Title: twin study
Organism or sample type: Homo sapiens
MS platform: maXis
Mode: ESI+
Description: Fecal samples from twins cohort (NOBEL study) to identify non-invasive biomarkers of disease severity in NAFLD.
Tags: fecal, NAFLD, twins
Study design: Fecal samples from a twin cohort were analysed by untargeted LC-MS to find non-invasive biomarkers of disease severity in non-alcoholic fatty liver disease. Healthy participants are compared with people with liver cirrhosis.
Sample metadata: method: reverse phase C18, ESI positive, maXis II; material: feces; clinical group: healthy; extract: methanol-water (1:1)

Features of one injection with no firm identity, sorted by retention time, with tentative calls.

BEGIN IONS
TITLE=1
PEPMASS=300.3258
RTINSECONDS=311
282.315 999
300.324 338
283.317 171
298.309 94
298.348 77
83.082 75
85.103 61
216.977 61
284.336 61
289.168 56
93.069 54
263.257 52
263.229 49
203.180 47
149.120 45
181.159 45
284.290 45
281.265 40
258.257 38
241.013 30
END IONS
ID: Ion C19H42NO+, likely [M+H]+ of C19H41NO; structure open. This scan alone may not settle the call. Estimated probability 0.80.
Peak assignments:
  282.315 C19H40N+ loss of H2O
  300.324 precursor

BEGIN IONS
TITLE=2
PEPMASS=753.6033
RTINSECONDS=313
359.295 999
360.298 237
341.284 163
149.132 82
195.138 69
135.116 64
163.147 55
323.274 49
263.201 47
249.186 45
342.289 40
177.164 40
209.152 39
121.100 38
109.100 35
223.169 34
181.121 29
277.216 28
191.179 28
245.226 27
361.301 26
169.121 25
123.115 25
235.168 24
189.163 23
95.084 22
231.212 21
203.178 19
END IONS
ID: Composition C48H81O6+; not identified further. This scan alone may not settle the call.

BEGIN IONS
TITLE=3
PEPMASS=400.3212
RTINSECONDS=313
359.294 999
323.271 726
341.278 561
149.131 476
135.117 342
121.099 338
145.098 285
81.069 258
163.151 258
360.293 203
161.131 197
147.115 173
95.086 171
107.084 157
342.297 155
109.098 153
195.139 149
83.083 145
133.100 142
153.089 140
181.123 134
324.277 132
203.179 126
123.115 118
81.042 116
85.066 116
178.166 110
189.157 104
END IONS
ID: Composition C26H42NO2+; not identified further. This scan alone may not settle the call. Estimated probability 0.93.
Peak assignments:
  81.069 C6H9+
  95.086 C7H11+
  133.100 C10H13+
  135.117 C10H15+
  147.115 C11H15+
  149.131 C11H17+
  153.089 C9H13O2+
  161.131 C12H17+
  203.179 C15H23+ loss of C11H19NO2
  323.271 C24H35+ loss of C2H7NO2
  359.294 C24H39O2+ loss of C2H3N

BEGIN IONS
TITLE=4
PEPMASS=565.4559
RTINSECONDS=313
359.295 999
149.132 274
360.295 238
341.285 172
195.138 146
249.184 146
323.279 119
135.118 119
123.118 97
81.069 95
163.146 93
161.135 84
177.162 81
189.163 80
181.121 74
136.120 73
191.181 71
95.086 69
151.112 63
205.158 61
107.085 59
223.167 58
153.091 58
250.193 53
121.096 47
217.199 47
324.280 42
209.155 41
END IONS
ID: Low-mass fragments fit 163.146 C12H19+, 153.091 C9H13O2+, 149.132 C11H17+, 107.085 C8H11+, 81.069 C6H9+.

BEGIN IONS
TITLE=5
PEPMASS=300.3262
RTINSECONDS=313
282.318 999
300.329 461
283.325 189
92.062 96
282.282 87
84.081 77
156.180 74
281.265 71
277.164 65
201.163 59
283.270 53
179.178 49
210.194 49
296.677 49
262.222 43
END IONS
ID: Composition C19H42NO+; not identified further. This scan alone may not settle the call.

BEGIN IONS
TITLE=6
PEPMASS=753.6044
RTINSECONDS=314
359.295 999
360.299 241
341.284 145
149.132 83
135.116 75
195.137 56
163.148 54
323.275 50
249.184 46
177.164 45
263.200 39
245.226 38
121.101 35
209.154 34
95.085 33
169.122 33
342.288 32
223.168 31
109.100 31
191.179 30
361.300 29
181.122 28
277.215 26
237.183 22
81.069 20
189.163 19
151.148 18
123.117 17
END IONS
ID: Composition C48H81O6+; not identified further.

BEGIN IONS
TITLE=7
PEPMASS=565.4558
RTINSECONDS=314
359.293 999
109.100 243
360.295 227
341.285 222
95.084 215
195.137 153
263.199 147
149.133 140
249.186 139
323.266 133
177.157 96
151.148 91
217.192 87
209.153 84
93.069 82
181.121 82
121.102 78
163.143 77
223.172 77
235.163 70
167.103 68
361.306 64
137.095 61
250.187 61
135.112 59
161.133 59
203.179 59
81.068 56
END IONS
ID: Low-mass fragments fit 163.143 C7H19N2O2+, 151.148 C11H19+, 137.095 C9H13O+, 135.112 C5H15N2O2+, 109.100 C8H13+, 93.069 C7H9+.

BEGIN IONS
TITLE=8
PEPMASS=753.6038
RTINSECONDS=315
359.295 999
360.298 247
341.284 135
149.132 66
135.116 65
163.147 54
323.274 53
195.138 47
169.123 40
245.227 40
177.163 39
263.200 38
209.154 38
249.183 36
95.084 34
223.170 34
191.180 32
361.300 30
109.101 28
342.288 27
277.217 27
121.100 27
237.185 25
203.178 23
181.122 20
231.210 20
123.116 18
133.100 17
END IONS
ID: Composition C48H81O6+; not identified further. This scan alone may not settle the call.

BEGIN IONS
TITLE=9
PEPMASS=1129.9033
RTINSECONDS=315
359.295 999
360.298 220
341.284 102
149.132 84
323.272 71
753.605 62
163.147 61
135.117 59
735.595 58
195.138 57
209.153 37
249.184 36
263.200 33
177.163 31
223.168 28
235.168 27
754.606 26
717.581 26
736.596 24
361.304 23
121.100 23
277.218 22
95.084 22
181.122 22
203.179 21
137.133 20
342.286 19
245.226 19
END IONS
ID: Low-mass fragments fit 163.147 C12H19+, 149.132 C11H17+.

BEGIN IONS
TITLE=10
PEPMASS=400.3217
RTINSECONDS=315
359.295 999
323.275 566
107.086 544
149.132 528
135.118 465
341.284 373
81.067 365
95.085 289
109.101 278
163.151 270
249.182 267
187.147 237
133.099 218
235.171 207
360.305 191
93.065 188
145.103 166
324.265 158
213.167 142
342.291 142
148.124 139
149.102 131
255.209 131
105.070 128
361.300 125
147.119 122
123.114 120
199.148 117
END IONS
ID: Composition C26H42NO2+; not identified further. This scan alone may not settle the call.

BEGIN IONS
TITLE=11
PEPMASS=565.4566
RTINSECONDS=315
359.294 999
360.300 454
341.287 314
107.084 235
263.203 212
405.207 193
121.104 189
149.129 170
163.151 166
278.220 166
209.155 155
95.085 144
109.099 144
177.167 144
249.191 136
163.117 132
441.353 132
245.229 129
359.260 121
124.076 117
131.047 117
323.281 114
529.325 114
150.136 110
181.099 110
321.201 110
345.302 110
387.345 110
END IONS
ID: Low-mass fragments fit 107.084 C8H11+, 95.085 C7H11+.

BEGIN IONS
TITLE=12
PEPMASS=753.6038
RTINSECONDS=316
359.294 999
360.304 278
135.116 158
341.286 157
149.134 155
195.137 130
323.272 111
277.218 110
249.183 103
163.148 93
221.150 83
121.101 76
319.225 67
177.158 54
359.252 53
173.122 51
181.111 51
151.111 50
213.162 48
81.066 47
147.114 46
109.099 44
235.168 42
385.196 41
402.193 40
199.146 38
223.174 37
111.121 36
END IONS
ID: Composition C48H81O6+; not identified further. This scan alone may not settle the call.

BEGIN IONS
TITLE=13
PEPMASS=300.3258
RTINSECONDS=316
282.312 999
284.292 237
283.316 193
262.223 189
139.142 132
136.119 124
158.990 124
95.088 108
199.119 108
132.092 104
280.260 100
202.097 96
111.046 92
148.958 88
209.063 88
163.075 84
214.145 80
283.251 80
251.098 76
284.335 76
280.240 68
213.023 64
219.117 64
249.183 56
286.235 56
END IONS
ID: Best ion formula, uncertain: C19H42NO+.

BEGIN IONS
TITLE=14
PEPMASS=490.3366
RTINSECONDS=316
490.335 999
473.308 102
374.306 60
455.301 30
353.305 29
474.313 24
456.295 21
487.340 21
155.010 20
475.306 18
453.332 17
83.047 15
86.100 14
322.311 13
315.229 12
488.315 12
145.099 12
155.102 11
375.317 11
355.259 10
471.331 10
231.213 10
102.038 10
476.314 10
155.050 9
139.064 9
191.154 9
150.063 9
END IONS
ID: Mass differences fit NH3 to 473.308.

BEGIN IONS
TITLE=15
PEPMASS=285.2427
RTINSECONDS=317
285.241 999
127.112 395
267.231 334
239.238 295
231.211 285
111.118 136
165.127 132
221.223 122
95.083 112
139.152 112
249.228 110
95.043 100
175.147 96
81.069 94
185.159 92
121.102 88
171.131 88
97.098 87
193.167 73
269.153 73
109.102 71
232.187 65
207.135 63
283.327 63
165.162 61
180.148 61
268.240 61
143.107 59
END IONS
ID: Best ion formula, uncertain: C17H33O3+.

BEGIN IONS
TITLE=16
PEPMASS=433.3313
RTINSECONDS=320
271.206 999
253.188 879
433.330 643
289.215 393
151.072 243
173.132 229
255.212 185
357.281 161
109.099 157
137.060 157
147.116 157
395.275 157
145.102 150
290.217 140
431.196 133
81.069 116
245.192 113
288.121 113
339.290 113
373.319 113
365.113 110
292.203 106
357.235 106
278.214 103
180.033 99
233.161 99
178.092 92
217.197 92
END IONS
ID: Best ion formula, uncertain: C27H45O4+.

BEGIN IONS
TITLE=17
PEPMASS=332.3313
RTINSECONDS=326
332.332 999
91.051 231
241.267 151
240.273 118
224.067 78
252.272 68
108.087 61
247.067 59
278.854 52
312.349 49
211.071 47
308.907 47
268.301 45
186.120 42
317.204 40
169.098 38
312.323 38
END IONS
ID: Mass differences fit HF to 312.323, C3H9NO2 to 241.267.

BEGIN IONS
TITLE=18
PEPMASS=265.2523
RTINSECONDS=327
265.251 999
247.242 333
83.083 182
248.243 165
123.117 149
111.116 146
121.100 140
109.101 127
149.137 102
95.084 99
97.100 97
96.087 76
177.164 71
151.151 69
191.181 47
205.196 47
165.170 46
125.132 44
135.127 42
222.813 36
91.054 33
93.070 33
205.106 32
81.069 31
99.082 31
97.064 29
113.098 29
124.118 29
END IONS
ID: Composition C18H33O+; not identified further.

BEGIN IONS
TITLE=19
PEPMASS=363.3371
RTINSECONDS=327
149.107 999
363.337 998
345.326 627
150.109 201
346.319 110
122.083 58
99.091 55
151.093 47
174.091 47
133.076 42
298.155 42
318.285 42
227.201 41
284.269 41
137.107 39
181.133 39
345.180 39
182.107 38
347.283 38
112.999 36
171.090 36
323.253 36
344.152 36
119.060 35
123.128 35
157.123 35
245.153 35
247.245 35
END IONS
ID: Mass differences fit H2O to 345.326. Ranked ion formulas (unconfirmed): C23H43N2O+ (score 0.95, explains 56%). If right, neutral C23H42N2O, [M+H]+. If C23H43N2O+: fragments: 345.326 C23H41N2+, 149.107 C9H13N2+, 133.076 C8H9N2+, 99.091 C5H11N2+.
